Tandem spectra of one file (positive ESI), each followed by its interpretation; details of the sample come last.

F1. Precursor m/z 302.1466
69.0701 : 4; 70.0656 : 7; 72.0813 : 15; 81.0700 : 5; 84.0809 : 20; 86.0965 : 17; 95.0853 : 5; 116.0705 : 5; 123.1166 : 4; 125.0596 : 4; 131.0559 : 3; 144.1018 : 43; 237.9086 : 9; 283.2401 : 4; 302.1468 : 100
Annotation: Fragments with one fitting formula: 123.1166 C9H15+, 116.0705 C5H10NO2+, 95.0853 C7H11+, 86.0965 C5H12N+, 84.0809 C5H10N+, 81.0700 C6H9+, 72.0813 C4H10N+, 70.0656 C4H8N+, 69.0701 C5H9+. No formula scored well. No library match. Retention 1.9 min.

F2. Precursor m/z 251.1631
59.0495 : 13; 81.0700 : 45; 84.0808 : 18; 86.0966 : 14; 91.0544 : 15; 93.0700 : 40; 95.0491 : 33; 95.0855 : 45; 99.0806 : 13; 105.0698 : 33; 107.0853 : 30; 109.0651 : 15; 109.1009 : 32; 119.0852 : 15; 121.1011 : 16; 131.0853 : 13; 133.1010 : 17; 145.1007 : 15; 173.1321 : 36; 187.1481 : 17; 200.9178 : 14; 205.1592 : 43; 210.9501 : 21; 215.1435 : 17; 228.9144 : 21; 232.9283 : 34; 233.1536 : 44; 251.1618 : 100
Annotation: Precursor loses H2O to 233.1536, CH2O2 + H2O to 187.1481. Fragments with one fitting formula: 173.1321 C13H17+, 145.1007 C11H13+, 133.1010 C10H13+, 131.0853 C10H11+, 121.1011 C9H13+, 119.0852 C9H11+, 109.1009 C8H13+, 109.0651 C7H9O+, 107.0853 C8H11+, 105.0698 C8H9+, 95.0855 C7H11+, 93.0700 C7H9+, 91.0544 C7H7+, 86.0966 C5H12N+, 84.0808 C5H10N+, 81.0700 C6H9+, 59.0495 C3H7O+. No formula scored well. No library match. Retention 2.0 min.

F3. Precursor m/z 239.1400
55.0548 : 6 [C4H7+ loss of C8H12N2O3]; 57.0704 : 7 [C4H9+ loss of C8H10N2O3]; 67.0547 : 4 [C5H7+ loss of C7H12N2O3]; 69.0702 : 11 [C5H9+ loss of C7H10N2O3]; 81.0703 : 11 [C6H9+ loss of C6H10N2O3]; 82.0655 : 6 [C5H8N+ loss of C7H11NO3]; 84.0809 : 40 [C5H10N+ loss of C7H9NO3]; 86.0965 : 5 [C5H12N+ loss of C7H7NO3]; 89.0599 : 45; 93.0700 : 5 [C7H9+ loss of C5H10N2O3]; 95.0856 : 11 [C7H11+ loss of C5H8N2O3]; 101.0599 : 13 [C5H9O2+ loss of C7H10N2O]; 105.0696 : 4 [C8H9+ loss of C4H10N2O3]; 109.1012 : 6 [C8H13+ loss of C4H6N2O3]; 130.0864 : 17 [C6H12NO2+ loss of C6H7NO]; 133.0862 : 18; 133.1011 : 6 [C10H13+ loss of C2H6N2O3]; 134.0964 : 60 [C9H12N+ loss of C3H7NO3]; 139.1230 : 5 [C8H15N2+ loss of C4H4O3]; 148.1119 : 46 [C10H14N+ loss of C2H5NO3]; 175.1232 : 100 [C11H15N2+ loss of CH2O2 + H2O]; 176.1068 : 13 [C11H14NO+ loss of CH5NO2]; 193.1346 : 10 [C11H17N2O+ loss of CH2O2]; 197.1281 : 27 [C10H17N2O2+ loss of C2H2O]; 211.1443 : 53 [C11H19N2O2+ loss of CO]; 221.1302 : 61; 222.0760 : 92; 239.1413 : 24 [C12H19N2O3+ precursor]
Annotation: C12H19N2O3+; most likely C12H18N2O3 as [M+H]+. No structure assigned. Retention 2.0 min.

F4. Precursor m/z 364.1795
57.0703 : 3; 70.0654 : 3; 84.0809 : 5 [C5H10N+]; 86.0966 : 2; 97.0647 : 7 [C6H9O+]; 116.0342 : 3; 124.0758 : 5 [C7H10NO+]; 142.0859 : 3; 184.0974 : 7 [C9H14NO3+ loss of C7H16O3S]; 190.0533 : 4; 202.1072 : 100 [C9H16NO4+ loss of C7H14O2S]; 207.1378 : 3; 225.1489 : 5 [C13H21O3+ loss of C3H9NO3S]; 282.1521 : 8 [C15H24NO2S+ loss of CH6O4]; 300.1613 : 12 [C15H26NO3S+ loss of CH2O2 + H2O]; 328.1575 : 10 [C16H26NO4S+ loss of 2 H2O]; 346.1686 : 31 [C16H28NO5S+ loss of H2O]; 364.1787 : 29 [C16H30NO6S+ precursor]
Annotation: Ion formula probably C16H30NO6S+. This scan alone may not settle the call. Retention 2.0 min.

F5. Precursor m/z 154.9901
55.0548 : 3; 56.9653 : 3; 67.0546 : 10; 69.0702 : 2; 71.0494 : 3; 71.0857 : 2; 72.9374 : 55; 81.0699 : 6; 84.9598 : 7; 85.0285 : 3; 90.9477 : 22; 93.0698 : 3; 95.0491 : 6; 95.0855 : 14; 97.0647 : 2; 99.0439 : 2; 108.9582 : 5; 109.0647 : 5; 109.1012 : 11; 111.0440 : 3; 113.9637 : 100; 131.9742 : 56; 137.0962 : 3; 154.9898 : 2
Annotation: Likely inorganic or metal-containing ion. Retention 2.0 min.

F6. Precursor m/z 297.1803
80.0497 : 5 [C5H6N+]; 84.0808 : 3 [C5H10N+]; 84.9598 : 2; 86.0964 : 2; 101.0597 : 4 [C5H9O2+ loss of C10H16N2O2]; 158.9281 : 2; 176.9384 : 2; 180.1019 : 54 [C10H14NO2+ loss of C5H11NO2]; 181.1053 : 2; 197.1284 : 1; 204.9327 : 3; 214.9176 : 2; 222.9441 : 2; 232.9282 : 11; 250.9383 : 10; 279.1695 : 2; 297.1804 : 100 [C15H25N2O4+ precursor]
Annotation: Ion formula probably C15H25N2O4+. This ion alone may not settle the call. Retention 2.0 min.

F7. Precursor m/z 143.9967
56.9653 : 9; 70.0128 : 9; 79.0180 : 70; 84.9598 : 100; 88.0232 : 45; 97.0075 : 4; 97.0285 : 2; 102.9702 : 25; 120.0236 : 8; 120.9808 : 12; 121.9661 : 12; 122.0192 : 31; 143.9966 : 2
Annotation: Likely inorganic or metal-containing ion. This scan alone may not settle the call. Retention 2.0 min.

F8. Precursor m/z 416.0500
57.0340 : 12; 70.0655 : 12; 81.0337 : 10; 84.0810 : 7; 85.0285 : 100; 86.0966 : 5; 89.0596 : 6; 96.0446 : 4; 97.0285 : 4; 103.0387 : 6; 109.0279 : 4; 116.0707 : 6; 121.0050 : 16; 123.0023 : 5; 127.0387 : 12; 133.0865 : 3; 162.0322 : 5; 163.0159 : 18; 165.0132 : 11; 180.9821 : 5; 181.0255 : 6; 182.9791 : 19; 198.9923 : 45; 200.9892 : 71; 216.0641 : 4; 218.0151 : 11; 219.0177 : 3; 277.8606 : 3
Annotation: Fragments with one fitting formula: 116.0707 C5H10NO2+, 103.0387 C4H7O3+, 89.0596 C4H9O2+, 85.0285 C4H5O2+, 84.0810 C5H10N+, 81.0337 C5H5O+, 70.0655 C4H8N+, 57.0340 C3H5O+. No formula scored well. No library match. Retention 2.0 min.

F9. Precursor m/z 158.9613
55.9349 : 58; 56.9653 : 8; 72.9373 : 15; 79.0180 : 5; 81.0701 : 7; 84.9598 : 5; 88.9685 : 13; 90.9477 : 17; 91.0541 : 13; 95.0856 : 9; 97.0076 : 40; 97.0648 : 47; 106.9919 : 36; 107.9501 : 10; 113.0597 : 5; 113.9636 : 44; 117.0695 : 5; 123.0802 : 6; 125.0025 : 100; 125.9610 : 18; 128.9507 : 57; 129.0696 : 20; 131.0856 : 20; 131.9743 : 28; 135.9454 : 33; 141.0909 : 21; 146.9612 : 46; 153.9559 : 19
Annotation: Reads as iron adduct ion (FeC3H5NO3+). Retention 2.1 min.

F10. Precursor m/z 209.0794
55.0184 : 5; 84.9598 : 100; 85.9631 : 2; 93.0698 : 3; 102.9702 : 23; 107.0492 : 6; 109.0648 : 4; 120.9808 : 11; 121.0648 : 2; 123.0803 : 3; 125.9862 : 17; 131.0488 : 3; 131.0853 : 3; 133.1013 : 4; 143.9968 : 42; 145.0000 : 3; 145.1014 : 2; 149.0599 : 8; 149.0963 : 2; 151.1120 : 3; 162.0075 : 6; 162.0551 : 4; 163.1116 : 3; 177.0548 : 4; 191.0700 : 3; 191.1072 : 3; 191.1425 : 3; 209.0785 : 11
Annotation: Ion formula C11H13O4+; adduct and structure open. This scan alone may not settle the call. Some main peaks are unassigned, so the spectrum may be mixed. Retention 2.1 min.

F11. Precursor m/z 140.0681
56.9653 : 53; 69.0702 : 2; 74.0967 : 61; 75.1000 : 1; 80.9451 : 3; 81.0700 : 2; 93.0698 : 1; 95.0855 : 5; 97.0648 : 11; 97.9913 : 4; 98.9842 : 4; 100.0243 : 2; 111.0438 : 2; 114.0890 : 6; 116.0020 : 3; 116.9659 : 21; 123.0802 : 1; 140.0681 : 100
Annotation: Ion formula probably C5H11NNaO2+. This spectrum alone may not be enough to confirm it. Some main peaks are unassigned, so the spectrum may be mixed. Retention 2.1 min.

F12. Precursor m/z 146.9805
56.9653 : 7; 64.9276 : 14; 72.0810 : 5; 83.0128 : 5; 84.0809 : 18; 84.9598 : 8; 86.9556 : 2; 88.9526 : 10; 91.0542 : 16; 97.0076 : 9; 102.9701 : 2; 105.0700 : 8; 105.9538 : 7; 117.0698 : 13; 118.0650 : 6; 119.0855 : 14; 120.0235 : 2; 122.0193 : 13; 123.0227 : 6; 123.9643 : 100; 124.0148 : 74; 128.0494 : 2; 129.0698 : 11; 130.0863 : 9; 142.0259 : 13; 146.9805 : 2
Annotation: No formula scored well. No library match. Retention 2.1 min.

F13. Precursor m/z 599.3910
81.0700 : 11 [C6H9+]; 84.0809 : 55 [C5H10N+]; 85.0648 : 3; 99.0439 : 2; 102.0916 : 6 [C5H12NO+]; 110.0961 : 2; 115.0392 : 7 [C5H7O3+]; 116.1070 : 2; 123.1168 : 36 [C9H15+]; 126.0546 : 3; 128.1069 : 7 [C7H14NO+]; 145.0493 : 3; 159.0652 : 27 [C7H11O4+]; 166.1593 : 14 [C11H20N+]; 184.1696 : 100 [C11H22NO+]; 202.1075 : 15 [C9H16NO4+]; 216.1231 : 100 [C10H18NO4+]; 227.1397 : 6 [C11H19N2O3+]; 242.1385 : 7 [C12H20NO4+]; 245.1500 : 3; 285.1800 : 11 [C14H25N2O4+]; 298.2007 : 50 [C16H28NO4+]; 299.2055 : 2; 302.1956 : 11 [C15H28NO5+]; 385.2691 : 10 [C20H37N2O5+]; 499.3015 : 8 [C25H43N2O8+ loss of C6H12O]; 599.3903 : 58 [C31H55N2O9+ precursor]
Annotation: Ion formula probably C31H55N2O9+. Retention 2.1 min.

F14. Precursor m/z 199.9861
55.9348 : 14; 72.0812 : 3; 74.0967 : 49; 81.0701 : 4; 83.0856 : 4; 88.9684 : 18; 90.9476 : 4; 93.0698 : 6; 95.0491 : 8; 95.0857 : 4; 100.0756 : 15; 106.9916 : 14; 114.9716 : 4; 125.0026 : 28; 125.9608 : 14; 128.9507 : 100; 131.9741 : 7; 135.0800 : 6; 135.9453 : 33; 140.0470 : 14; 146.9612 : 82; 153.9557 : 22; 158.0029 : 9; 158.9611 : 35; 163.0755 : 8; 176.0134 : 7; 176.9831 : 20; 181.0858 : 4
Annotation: Likely inorganic or metal-containing ion. Retention 2.1 min.

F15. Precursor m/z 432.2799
87.0441 : 5 [C4H7O2+]; 89.0597 : 100 [C4H9O2+]; 107.0703 : 3; 133.0859 : 67 [C6H13O3+]; 177.1120 : 19 [C8H17O4+]; 221.1382 : 3; 415.2536 : 14 [C18H39O10+ loss of NH3]
Annotation: Likely Nonaethylene glycol, OCCOCCOCCOCCOCCOCCOCCOCCOCCO (C18H38O10, [M+NH4]+). Likely class: Organooxygen compounds. Retention 2.1 min.
Ranked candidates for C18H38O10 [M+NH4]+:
Nonaethylene glycol, OCCOCCOCCOCCOCCOCCOCCOCCOCCO 0.88
something else 0.12

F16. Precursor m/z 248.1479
72.0447 : 11 [C3H6NO+ loss of C8H16O4]; 85.0650 : 4 [C5H9O+ loss of C6H13NO4]; 86.0962 : 3; 90.0550 : 4; 95.0492 : 3; 101.0597 : 5 [C5H9O2+ loss of C6H13NO3]; 102.0550 : 4 [C4H8NO2+ loss of C7H14O3]; 103.0752 : 3; 116.0344 : 6 [C4H6NO3+ loss of C7H16O2]; 118.0862 : 100 [C5H12NO2+ loss of C6H10O3]; 119.0895 : 4; 124.0758 : 5 [C7H10NO+ loss of C4H12O4]; 124.0870 : 7; 142.0865 : 3; 144.0652 : 3; 148.1116 : 6 [C10H14N+ loss of CH8O5]; 184.0968 : 7 [C9H14NO3+ loss of C2H8O2]; 202.1072 : 13 [C9H16NO4+ loss of C2H6O]; 230.1384 : 12 [C11H20NO4+ loss of H2O]
Annotation: Likely CCOC(=O)CCNC(=O)C(O)C(C)(C)CO (C11H21NO5, [M+H]+). Likely class: Carboxylic acids and derivatives. Retention 2.1 min.
Ranked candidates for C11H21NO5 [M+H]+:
CCOC(=O)CCNC(=O)C(O)C(C)(C)CO 0.74
something else 0.26

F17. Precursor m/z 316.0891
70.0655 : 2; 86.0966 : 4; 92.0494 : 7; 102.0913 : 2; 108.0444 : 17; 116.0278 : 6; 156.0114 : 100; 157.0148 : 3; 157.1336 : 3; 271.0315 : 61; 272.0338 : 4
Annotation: Ion formula probably C13H15N3NaO5+. This ion alone may not settle the call. Some main peaks are unassigned, so the spectrum may be mixed. Retention 2.2 min.

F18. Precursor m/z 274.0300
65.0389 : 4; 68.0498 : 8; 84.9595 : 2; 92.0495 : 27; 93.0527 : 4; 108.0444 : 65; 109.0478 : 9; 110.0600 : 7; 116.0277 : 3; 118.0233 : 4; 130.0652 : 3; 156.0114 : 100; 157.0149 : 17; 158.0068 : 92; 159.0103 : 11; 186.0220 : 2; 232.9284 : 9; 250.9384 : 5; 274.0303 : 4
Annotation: Fragments with one fitting formula: 92.0495 C6H6N+, 68.0498 C4H6N+. No formula scored well. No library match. Retention 2.2 min.

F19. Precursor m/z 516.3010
69.0338 : 15 [C4H5O+]; 73.0287 : 5 [C3H5O2+]; 83.0493 : 10 [C5H7O+]; 87.0442 : 43 [C4H7O2+]; 89.0598 : 100 [C4H9O2+]; 95.0492 : 4 [C6H7O+]; 99.0441 : 37 [C5H7O2+]; 107.0702 : 4 [C4H11O3+]; 111.0441 : 26 [C6H7O2+]; 113.0597 : 3; 125.0597 : 10 [C7H9O2+]; 129.0546 : 6 [C6H9O3+]; 131.0704 : 8 [C6H11O3+]; 133.0859 : 56 [C6H13O3+]; 137.0597 : 4 [C8H9O2+]; 151.0965 : 5 [C6H15O4+]; 155.0703 : 24 [C8H11O3+]; 173.0807 : 6 [C8H13O4+]; 175.0966 : 4; 177.1122 : 10 [C8H17O4+]; 195.1226 : 5 [C8H19O5+]; 199.0961 : 5 [C10H15O4+]; 243.1229 : 4; 261.1331 : 5 [C12H21O6+]; 287.1482 : 3; 305.1588 : 6; 447.3466 : 4; 499.2751 : 20 [C22H43O12+ loss of NH3]
Annotation: Ion formula probably C22H46NO12+. Retention 2.2 min.
Ranked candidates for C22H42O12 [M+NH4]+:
OCCOCCOCCOCCOC1COC2C(OCCOCCOCCOCCO)COC12 0.28
O=C(CCCCC(=O)OCCOCCOCCOCCO)OCCOCCOCCOCCO 0.06
OCCOCCOCCOCCOCCOC1COC2C(OCCOCCOCCO)COC12 (in silico) 0.03
something else 0.63

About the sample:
MS platform: Q Exactive
Run type: blank
Method: C18 positive ESI, Q Exactive
Project: Amerindians UrbanizationGradient
Keywords: feces, urine, skin, urban
